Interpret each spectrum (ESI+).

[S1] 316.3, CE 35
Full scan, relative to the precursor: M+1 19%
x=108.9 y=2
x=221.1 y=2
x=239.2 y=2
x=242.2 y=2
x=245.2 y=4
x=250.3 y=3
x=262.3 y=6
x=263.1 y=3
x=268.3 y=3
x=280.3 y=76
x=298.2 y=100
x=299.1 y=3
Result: Ion formula probably C18H38NO3+. The call may need more than this one scan. Eluted at 63.6 min.

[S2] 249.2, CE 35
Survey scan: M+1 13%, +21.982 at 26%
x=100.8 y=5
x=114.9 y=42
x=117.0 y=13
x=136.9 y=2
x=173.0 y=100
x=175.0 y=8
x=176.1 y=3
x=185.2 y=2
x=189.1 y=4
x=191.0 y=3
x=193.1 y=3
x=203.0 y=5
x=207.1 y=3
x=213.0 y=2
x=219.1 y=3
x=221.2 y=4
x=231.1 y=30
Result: Ion formula probably C13H29O4+. The call may need more than this one scan. Eluted at 63.7 min.

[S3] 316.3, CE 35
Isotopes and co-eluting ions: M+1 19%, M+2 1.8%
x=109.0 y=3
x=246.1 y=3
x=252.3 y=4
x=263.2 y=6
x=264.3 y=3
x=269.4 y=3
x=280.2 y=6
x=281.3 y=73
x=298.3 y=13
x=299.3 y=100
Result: Ion formula probably C18H38NO3+. The call may need more than this one scan. Eluted at 63.8 min.

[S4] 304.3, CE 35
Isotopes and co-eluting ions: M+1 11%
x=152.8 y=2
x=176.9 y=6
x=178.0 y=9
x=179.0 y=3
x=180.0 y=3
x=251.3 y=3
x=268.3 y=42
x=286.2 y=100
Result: Ion formula probably C17H38NO3+. The call may need more than this one scan. Eluted at 63.7 min.

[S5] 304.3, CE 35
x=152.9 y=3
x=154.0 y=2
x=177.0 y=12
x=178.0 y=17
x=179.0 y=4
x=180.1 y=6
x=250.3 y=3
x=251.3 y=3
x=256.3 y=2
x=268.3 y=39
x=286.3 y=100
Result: Ion formula probably C17H38NO3+. The call may need more than this one scan. Eluted at 63.9 min.

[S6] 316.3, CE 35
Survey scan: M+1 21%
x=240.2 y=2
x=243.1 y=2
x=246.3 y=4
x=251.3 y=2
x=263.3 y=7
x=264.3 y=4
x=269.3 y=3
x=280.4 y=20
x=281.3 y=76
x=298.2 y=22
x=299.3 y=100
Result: Ion formula probably C18H38NO3+. The call may need more than this one scan. Eluted at 63.6 min.

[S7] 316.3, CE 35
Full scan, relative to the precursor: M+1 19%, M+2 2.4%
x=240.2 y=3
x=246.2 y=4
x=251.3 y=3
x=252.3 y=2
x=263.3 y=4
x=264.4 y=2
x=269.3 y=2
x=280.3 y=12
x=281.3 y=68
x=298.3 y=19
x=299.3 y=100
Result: Ion formula probably C18H38NO3+. The call may need more than this one scan. Eluted at 63.7 min.

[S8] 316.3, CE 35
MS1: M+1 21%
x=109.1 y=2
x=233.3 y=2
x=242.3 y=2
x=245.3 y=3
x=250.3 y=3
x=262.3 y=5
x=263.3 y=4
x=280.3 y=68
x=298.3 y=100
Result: Ion formula probably C18H38NO3+. The call may need more than this one scan. Eluted at 63.6 min.

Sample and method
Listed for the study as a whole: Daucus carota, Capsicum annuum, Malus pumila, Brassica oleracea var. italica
MS platform: LTQ-FT (Thermo Fisher Scientific)
This injection: tissue: peeled fruit; organism: Citrus sinensis; isolate: KDRI2022_SE62_KP011
Data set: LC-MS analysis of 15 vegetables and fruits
